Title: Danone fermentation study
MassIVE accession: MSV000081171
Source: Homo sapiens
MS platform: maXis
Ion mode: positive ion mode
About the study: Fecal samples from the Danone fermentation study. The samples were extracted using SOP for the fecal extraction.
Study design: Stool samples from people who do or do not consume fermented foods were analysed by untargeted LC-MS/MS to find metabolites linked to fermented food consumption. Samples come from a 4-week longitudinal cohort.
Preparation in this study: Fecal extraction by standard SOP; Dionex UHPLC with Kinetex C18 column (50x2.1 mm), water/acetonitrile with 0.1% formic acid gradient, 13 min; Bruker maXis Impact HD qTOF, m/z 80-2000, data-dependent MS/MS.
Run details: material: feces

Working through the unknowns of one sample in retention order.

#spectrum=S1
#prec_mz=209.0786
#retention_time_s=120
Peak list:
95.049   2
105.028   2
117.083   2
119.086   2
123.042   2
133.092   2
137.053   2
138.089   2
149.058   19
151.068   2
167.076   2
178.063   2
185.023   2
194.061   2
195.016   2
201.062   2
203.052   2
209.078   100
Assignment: Best ion formula, uncertain: C9H14NaO4+. This scan alone may not settle the call.
Peak formulas, by exact mass: 209.078 precursor; 149.058 C9H9O2+; 95.049 C6H7O+

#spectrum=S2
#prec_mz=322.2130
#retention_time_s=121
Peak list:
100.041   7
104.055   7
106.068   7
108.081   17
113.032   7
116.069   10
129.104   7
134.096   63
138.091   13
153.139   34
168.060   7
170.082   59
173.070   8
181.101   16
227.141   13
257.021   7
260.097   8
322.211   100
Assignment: Small ions: 138.091 C8H12NO+, 134.096 C9H12N+, 108.081 C7H10N+. No formula scored well. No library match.

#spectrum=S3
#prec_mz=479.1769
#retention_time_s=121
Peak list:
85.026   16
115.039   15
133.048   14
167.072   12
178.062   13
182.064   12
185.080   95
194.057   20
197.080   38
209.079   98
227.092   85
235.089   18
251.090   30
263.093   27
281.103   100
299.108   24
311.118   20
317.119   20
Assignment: Composition C20H31O13+; not identified further. This scan alone may not settle the call.

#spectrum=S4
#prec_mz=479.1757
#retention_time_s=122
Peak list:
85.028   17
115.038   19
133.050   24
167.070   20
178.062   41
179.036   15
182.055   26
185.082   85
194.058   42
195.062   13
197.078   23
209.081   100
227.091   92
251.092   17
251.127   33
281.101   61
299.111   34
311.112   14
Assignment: [M+H]+ of C20H30O13; probably Kelampayoside A, COc1cc(OC2OC(COC3OCC(O)(CO)C3O)C(O)C(O)C2O)cc(OC)c1OC or a near isomer.
Structure candidates for C20H30O13 [M+H]+, most likely first: Kelampayoside A, COc1cc(OC2OC(COC3OCC(O)(CO)C3O)C(O)C(O)C2O)cc(OC)c1OC (0.24); COc1cc(OC2OC(COC3OCC(O)C(O)C3O)C(O)C(O)C2O)cc(OC)c1OC (0.03); not listed (0.73)
Peak formulas, by exact mass: 311.112 C15H19O7+; 299.111 C14H19O7+; 281.101 C14H17O6+; 251.127 C14H19O4+; 251.092 C13H15O5+; 227.091 C11H15O5+; 209.081 C11H13O4+; 178.062 C10H10O3+•; 167.070 C9H11O3+; 115.038 C5H7O3+; 85.028 C4H5O2+

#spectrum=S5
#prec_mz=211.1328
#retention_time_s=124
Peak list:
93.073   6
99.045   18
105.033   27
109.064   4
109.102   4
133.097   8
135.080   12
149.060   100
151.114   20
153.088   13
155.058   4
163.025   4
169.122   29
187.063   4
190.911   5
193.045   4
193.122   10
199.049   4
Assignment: Likely formula C12H18O3 ([M+H]+, ion C12H19O3+). This scan alone may not settle the call.
Peak formulas, by exact mass: 193.122 C12H17O2+; 169.122 C10H17O2+; 149.060 C9H9O2+; 135.080 C9H11O+; 105.033 C7H5O+; 99.045 C5H7O2+

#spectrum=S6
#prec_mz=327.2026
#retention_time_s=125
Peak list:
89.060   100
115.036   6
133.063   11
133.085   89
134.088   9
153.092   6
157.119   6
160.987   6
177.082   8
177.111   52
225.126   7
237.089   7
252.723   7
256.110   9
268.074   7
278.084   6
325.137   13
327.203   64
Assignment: Small ions: 133.085 C6H13O3+, 89.060 C4H9O2+. Formula candidates: C15H27N4O4+, score 0.13. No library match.

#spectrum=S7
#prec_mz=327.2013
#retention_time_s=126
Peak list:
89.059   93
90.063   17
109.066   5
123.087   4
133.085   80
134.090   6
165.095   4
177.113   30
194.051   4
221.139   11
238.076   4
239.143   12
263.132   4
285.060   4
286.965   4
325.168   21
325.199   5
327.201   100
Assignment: Best structure, with high confidence: heptaethylene glycol, OCCOCCOCCOCCOCCOCCOCCO (C14H30O8, [M+H]+). This scan alone may not settle the call.
Structure candidates for C14H30O8 [M+H]+, most likely first: heptaethylene glycol, OCCOCCOCCOCCOCCOCCOCCO (0.93); not listed (0.07)
Peak formulas, by exact mass: 133.085 C6H13O3+ from *CCOCCOCCO; 89.059 C4H9O2+ from *CCOCCO

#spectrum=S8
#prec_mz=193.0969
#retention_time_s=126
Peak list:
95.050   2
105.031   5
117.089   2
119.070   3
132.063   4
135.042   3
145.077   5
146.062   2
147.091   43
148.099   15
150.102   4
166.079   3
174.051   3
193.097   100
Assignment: Best ion formula, uncertain: C10H13N2O2+. This spectrum alone may not be enough to confirm it.
Peak formulas, by exact mass: 193.097 precursor; 148.099 C9H12N2+•; 147.091 C9H11N2+
